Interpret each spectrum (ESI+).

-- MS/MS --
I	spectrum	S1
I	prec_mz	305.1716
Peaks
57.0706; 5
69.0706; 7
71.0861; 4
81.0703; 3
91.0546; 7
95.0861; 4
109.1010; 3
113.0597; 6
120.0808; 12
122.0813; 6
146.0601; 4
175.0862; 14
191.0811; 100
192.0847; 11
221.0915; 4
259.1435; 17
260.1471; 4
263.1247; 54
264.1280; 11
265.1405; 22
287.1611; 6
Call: By mass alone: 122.0813 C4H12NO3+, 113.0597 C6H9O2+, 91.0546 C7H7+, 69.0706 C5H9+. Eluted at 799 s.

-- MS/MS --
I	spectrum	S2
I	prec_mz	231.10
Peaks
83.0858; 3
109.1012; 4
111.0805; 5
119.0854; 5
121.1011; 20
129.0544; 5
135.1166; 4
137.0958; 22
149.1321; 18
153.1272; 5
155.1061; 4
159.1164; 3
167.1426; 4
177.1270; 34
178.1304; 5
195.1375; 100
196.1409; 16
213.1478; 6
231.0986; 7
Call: By mass alone: 121.1011 C9H13+, 119.0854 C9H11+. Eluted at 797 s.

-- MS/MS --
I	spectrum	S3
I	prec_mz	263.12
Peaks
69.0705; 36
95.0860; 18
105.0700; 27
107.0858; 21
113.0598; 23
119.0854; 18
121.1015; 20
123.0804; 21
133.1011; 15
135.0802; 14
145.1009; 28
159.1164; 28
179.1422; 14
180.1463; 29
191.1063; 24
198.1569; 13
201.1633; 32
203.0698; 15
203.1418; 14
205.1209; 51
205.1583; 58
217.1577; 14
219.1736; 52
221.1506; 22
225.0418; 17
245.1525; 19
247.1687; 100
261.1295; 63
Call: By mass alone: 145.1009 C11H13+, 133.1011 C10H13+, 121.1015 C9H13+, 119.0854 C9H11+, 107.0858 C8H11+, 105.0700 C8H9+, 95.0860 C7H11+, 69.0705 C5H9+. Eluted at 799 s.

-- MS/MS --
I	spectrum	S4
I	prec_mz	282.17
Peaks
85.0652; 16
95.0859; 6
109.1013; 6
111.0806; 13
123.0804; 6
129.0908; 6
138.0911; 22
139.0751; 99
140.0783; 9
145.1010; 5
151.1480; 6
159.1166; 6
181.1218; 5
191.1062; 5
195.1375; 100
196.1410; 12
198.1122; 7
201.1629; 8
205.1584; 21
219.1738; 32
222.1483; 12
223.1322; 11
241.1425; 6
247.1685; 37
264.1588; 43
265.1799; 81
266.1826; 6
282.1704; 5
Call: By mass alone: 159.1166 C12H15+, 151.1480 C11H19+, 145.1010 C11H13+, 111.0806 C7H11O+, 109.1013 C8H13+, 95.0859 C7H11+, 85.0652 C5H9O+. Eluted at 801 s.

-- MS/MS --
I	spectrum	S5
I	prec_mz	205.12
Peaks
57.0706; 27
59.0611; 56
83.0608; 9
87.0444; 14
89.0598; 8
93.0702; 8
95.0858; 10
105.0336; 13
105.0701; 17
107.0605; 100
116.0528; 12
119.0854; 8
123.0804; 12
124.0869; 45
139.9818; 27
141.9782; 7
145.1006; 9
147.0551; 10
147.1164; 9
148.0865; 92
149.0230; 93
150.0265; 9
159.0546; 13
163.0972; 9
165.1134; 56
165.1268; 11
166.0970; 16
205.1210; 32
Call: By mass alone: 124.0869 C6H10N3+, 95.0858 C7H11+, 93.0702 C7H9+, 89.0598 C4H9O2+, 87.0444 C4H7O2+, 83.0608 C4H7N2+, 59.0611 C2H7N2+, 57.0706 C4H9+. Eluted at 800 s.

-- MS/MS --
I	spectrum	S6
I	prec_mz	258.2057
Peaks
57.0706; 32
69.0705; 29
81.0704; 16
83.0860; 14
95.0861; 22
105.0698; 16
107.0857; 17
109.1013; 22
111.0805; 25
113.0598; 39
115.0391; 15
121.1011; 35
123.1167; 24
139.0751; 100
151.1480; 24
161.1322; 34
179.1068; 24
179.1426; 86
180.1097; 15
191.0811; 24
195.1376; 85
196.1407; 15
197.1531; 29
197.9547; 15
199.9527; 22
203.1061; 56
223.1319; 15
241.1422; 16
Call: By mass alone: 151.1480 C11H19+, 123.1167 C9H15+, 115.0391 C5H7O3+, 113.0598 C6H9O2+, 111.0805 C7H11O+, 109.1013 C8H13+, 95.0861 C7H11+, 83.0860 C6H11+, 81.0704 C6H9+, 69.0705 C5H9+, 57.0706 C4H9+. Eluted at 797 s.

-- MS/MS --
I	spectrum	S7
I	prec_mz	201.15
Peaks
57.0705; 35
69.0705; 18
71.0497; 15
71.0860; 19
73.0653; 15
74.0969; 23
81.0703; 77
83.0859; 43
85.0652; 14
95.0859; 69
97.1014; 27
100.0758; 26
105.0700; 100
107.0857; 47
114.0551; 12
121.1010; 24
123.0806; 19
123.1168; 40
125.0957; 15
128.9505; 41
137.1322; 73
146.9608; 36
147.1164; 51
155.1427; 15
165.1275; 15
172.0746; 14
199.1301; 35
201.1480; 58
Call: By mass alone: 137.1322 C10H17+, 123.1168 C9H15+, 97.1014 C7H13+, 95.0859 C7H11+, 85.0652 C5H9O+, 83.0859 C6H11+, 81.0703 C6H9+, 73.0653 C4H9O+, 71.0860 C5H11+, 71.0497 C4H7O+, 69.0705 C5H9+, 57.0705 C4H9+. Eluted at 797 s.

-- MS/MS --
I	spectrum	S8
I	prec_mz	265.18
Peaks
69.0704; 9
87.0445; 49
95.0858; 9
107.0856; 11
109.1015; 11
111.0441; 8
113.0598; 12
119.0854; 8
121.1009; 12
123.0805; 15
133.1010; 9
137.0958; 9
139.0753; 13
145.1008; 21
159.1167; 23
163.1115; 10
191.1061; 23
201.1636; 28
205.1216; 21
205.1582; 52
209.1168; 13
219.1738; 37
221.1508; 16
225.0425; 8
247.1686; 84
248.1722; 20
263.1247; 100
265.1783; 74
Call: By mass alone: 159.1167 C12H15+, 145.1008 C11H13+, 133.1010 C10H13+, 123.0805 C8H11O+, 121.1009 C9H13+, 119.0854 C9H11+, 113.0598 C6H9O2+, 111.0441 C6H7O2+, 109.1015 C8H13+, 107.0856 C8H11+, 95.0858 C7H11+, 87.0445 C4H7O2+, 69.0704 C5H9+. Eluted at 799 s.

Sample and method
Species: Nostoc punctiforme
Acquired on: Q Exactive
Preparation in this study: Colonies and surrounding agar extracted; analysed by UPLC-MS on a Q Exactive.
This injection: genotype: wild type; strain: ATCC 29133 (PCC 73102); medium: BG110 agar (no nitrogen); extract: colony and surrounding agar
Dataset: Nostoc punctiforme ATCC 29133
Repository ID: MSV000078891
